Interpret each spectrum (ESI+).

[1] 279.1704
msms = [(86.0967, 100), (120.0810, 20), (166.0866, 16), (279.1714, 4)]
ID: Tentatively H-Leu-Phe-OH, CC(C)CC(N)C(=O)NC(Cc1ccccc1)C(=O)O or a related isomer (C15H22N2O3, [M+H]+). Likely class: Carboxylic acids and derivatives. Eluted at 2.2 min.
Chance of each structure for C15H22N2O3 [M+H]+: 0.53 H-Leu-Phe-OH, CC(C)CC(N)C(=O)NC(Cc1ccccc1)C(=O)O; 0.06 H-Ile-Phe, CCC(C)C(N)C(=O)NC(Cc1ccccc1)C(=O)O; 0.41 other
Peak formulas, by exact mass: 279.1714: C15H23N2O3+ (precursor); 166.0866: C9H12NO2+; 120.0810: C8H10N+; 86.0967: C5H12N+

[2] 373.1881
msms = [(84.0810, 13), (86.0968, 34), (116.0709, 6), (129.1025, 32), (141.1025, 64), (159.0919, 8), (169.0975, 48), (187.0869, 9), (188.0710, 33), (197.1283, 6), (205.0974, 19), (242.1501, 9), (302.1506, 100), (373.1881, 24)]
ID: [M+H]+ of C19H24N4O4; probably CC(N)C(=O)N1CCCC1C(=O)NC(Cc1c[nH]c2ccccc12)C(=O)O or a near isomer. Eluted at 2.2 min.
Chance of each structure for C19H24N4O4 [M+H]+: 0.73 CC(N)C(=O)N1CCCC1C(=O)NC(Cc1c[nH]c2ccccc12)C(=O)O; 0.27 other
Peak formulas, by exact mass: 373.1881: C19H25N4O4+ (precursor); 302.1506: C16H20N3O3+; 242.1501: C11H20N3O3+; 205.0974: C11H13N2O2+; 197.1283: C10H17N2O2+; 188.0710: C11H10NO2+; 187.0869: C11H11N2O+; 169.0975: C8H13N2O2+; 159.0919: C10H11N2+; 141.1025: C7H13N2O+; 129.1025: C6H13N2O+; 116.0709: C5H10NO2+; 86.0968: C5H12N+; 84.0810: C5H10N+

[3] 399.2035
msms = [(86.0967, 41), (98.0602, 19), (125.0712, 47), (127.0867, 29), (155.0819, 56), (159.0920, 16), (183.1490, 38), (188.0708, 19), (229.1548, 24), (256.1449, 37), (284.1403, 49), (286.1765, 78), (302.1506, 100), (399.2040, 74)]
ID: Tentatively O=C(O)C(Cc1c[nH]c2ccccc12)NC(=O)C1CCCN1C(=O)C1CCCN1 or a related isomer (C21H26N4O4, [M+H]+). Eluted at 2.4 min.
Chance of each structure for C21H26N4O4 [M+H]+: 0.15 O=C(O)C(Cc1c[nH]c2ccccc12)NC(=O)C1CCCN1C(=O)C1CCCN1; 0.05 O=C(NC(Cc1c[nH]c2ccccc12)C(=O)N1CCCC1C(=O)O)C1CCCN1; 0.80 other
Peak formulas, by exact mass: 399.2040: C21H27N4O4+ (precursor); 302.1506: C16H20N3O3+; 284.1403: C16H18N3O2+; 256.1449: C15H18N3O+; 229.1548: C11H21N2O3+; 188.0708: C11H10NO2+; 183.1490: C10H19N2O+; 159.0920: C10H11N2+; 155.0819: C7H11N2O2+; 127.0867: C6H11N2O+; 125.0712: C6H9N2O+; 98.0602: C5H8NO+; 86.0967: C5H12N+

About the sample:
Organism or sample type: Bacillus subtilis
MS platform: Q Exactive
Preparation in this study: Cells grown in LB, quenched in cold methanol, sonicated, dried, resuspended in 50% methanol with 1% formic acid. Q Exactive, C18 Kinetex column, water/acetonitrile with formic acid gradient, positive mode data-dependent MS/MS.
Dataset: Bacillus-Fungus interaction IV
